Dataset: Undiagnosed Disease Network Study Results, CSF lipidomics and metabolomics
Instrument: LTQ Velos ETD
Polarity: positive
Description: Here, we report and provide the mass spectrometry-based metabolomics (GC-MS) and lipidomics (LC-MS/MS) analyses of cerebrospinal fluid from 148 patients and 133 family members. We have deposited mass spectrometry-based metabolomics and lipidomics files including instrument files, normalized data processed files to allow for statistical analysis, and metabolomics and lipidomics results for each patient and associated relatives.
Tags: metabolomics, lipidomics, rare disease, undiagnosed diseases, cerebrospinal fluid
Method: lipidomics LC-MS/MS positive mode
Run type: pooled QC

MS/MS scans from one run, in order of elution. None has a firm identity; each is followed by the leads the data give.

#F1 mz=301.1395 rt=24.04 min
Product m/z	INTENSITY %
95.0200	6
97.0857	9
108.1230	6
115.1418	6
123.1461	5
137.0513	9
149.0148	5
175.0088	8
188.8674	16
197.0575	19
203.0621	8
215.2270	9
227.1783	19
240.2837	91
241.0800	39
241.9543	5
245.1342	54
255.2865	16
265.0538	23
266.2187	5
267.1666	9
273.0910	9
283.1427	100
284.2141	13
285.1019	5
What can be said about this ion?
Tentative composition C16H22NaO4+. A better scan would help confirm this.

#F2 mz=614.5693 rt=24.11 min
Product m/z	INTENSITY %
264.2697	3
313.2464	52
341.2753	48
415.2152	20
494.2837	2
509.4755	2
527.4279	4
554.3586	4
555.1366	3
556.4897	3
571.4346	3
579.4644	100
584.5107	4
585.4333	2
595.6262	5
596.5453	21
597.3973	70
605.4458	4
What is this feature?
Tentative composition C37H76NO5+. A better scan would help confirm this.

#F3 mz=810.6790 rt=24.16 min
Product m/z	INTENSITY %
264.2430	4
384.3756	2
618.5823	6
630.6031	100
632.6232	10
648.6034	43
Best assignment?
Likely formula C48H91NO8 ([M+H]+, ion C48H92NO8+). A better scan would help confirm this.
Peak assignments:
  632.6232: C46H80+•
  630.6031: C38H80NO5+
  618.5823: C40H76NO3+

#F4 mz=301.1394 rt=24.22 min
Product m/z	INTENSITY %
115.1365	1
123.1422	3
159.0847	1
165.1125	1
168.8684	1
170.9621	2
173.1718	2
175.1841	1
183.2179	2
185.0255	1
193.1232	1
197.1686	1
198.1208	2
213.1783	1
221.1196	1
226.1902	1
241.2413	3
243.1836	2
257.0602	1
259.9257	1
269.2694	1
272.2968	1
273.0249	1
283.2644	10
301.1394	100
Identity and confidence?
Tentative composition C16H22NaO4+. This ion alone may not settle the call.

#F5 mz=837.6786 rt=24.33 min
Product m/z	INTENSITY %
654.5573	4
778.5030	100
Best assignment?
Ion formula C47H95N2NaO6P+; adduct and structure open. A better scan would help confirm this. Some main peaks are unassigned, so the spectrum may be mixed.

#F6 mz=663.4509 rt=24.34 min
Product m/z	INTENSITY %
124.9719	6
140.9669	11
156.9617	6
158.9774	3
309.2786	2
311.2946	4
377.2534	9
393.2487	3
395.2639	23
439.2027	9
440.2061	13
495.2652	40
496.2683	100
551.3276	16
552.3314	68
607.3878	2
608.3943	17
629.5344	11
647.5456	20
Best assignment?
[M+H]+ of C42H63O4P; best candidate, uncertain: Tris(2,4-di-tert-butylphenyl)phosphate, CC(C)(C)c1ccc(OP(=O)(Oc2ccc(C(C)(C)C)cc2C(C)(C)C)Oc2ccc(C(C)(C)C)cc2C(C)(C)C)c(C(C)(C)C)c1. Some main peaks are unassigned, so the spectrum may be mixed.

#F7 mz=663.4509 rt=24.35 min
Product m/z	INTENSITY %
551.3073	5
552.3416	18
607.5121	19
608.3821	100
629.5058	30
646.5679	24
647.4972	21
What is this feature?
Ion formula C42H64O4P+; adduct and structure open. A better scan would help confirm this. Some main peaks are unassigned, so the spectrum may be mixed.

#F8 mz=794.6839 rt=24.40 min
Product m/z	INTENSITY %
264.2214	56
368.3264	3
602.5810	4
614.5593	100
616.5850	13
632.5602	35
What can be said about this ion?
Ion formula C48H92NO7+; adduct and structure open. A better scan would help confirm this.

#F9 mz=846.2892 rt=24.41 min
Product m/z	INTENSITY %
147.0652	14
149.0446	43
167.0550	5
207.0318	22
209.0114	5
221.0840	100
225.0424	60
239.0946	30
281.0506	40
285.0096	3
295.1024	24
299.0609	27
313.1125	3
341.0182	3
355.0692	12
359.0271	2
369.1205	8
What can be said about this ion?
Small ions: 149.0446 C5H9O5+, 147.0652 C6H11O4+.

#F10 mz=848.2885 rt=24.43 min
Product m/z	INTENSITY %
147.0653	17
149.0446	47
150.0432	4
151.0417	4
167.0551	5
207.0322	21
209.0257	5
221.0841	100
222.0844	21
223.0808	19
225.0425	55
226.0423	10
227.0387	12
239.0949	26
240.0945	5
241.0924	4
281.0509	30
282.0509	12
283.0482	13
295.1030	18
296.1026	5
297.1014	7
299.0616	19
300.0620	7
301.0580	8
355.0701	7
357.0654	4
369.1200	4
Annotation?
Small ions: 149.0446 C5H9O5+, 147.0653 C6H11O4+.

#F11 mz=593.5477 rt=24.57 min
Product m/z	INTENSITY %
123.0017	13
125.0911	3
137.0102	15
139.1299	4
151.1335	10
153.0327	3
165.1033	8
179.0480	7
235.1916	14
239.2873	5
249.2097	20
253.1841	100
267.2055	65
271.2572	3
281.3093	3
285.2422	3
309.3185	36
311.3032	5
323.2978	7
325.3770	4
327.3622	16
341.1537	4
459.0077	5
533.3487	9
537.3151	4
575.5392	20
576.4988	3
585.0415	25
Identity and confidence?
Tentative composition C38H73O4+. A better scan would help confirm this.

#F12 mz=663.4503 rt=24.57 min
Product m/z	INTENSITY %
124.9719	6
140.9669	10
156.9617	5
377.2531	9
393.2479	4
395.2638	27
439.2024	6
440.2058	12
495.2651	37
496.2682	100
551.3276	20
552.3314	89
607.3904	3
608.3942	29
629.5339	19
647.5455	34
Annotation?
[M+H]+ of C42H63O4P; best candidate, uncertain: Tris(2,4-di-tert-butylphenyl)phosphate, CC(C)(C)c1ccc(OP(=O)(Oc2ccc(C(C)(C)C)cc2C(C)(C)C)Oc2ccc(C(C)(C)C)cc2C(C)(C)C)c(C(C)(C)C)c1. Some main peaks are unassigned, so the spectrum may be mixed.

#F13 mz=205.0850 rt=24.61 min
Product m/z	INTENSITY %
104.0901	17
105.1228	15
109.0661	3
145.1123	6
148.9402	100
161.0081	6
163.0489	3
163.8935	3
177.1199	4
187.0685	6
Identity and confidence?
Tentative composition C12H13O3+. A better scan would help confirm this. Some main peaks are unassigned, so the spectrum may be mixed.

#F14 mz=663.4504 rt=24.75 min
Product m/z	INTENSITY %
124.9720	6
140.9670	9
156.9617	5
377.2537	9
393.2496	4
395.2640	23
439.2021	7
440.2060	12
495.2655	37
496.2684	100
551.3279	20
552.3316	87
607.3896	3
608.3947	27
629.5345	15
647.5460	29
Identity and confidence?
[M+H]+ of C42H63O4P; best candidate, uncertain: Tris(2,4-di-tert-butylphenyl)phosphate, CC(C)(C)c1ccc(OP(=O)(Oc2ccc(C(C)(C)C)cc2C(C)(C)C)Oc2ccc(C(C)(C)C)cc2C(C)(C)C)c(C(C)(C)C)c1. Some main peaks are unassigned, so the spectrum may be mixed.

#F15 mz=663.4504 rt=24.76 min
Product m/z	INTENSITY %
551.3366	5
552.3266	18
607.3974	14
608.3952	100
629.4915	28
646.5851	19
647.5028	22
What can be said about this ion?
Ion formula C42H64O4P+; adduct and structure open. A better scan would help confirm this. Some main peaks are unassigned, so the spectrum may be mixed.

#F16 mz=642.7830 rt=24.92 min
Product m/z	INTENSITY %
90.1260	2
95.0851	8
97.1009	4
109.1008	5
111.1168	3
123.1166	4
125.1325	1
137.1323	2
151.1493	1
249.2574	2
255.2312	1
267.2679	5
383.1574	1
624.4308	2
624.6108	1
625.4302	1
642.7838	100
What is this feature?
Small ions: 137.1323 C10H17+, 125.1325 C9H17+, 123.1166 C9H15+, 111.1168 C8H15+, 109.1008 C8H13+, 97.1009 C7H13+, 95.0851 C7H11+.

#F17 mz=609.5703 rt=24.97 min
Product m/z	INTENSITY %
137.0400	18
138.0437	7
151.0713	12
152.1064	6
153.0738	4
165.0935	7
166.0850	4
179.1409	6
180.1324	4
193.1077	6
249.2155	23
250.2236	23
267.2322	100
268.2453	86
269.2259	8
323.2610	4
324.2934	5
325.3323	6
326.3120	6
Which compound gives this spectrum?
Ion formula C39H75O4+; adduct and structure open. What was isolated is the M+2 isotope of that ion.

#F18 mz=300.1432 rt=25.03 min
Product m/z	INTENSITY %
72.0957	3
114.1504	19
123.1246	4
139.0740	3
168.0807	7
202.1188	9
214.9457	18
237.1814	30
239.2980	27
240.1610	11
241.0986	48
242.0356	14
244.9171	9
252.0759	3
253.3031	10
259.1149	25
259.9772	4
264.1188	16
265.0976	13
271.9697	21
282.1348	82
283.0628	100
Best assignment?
Tentative composition C14H22NO6+. This spectrum alone may not be enough to confirm it. Some main peaks are unassigned, so the spectrum may be mixed.

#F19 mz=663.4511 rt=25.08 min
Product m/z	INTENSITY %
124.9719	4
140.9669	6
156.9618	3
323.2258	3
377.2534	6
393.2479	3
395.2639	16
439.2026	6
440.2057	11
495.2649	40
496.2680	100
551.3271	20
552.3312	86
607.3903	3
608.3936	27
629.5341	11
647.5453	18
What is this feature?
[M+H]+ of C42H63O4P; best candidate, uncertain: Tris(2,4-di-tert-butylphenyl)phosphate, CC(C)(C)c1ccc(OP(=O)(Oc2ccc(C(C)(C)C)cc2C(C)(C)C)Oc2ccc(C(C)(C)C)cc2C(C)(C)C)c(C(C)(C)C)c1.
